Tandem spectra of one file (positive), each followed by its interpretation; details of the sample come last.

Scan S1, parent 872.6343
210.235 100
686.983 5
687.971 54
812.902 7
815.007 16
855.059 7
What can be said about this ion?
Tentative composition C48H91NO10P+. This scan alone may not settle the call. Estimated probability 0.75. Elutes at 60.1 min.

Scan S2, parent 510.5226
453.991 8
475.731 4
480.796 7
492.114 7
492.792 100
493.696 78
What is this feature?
Composition C33H68NO2+; not identified further. This scan alone may not settle the call. Some main peaks are unassigned, so the spectrum may be mixed. Elutes at 60.1 min.

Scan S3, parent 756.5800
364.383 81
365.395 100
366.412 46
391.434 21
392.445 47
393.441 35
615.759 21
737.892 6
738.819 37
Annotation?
Tentative composition C43H81NO7P+. What was isolated is the M+2 isotope of that ion. Elutes at 60.2 min.

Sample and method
Source: Homo sapiens
Mass spectrometer: LTQ Orbitrap Velos
Study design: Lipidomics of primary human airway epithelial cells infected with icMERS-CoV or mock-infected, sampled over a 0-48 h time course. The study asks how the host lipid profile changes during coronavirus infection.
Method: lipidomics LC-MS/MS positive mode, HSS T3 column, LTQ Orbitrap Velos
Material: primary human airway epithelial cells
Time: 48 h
Treatment: icMERS-CoV infection
Project: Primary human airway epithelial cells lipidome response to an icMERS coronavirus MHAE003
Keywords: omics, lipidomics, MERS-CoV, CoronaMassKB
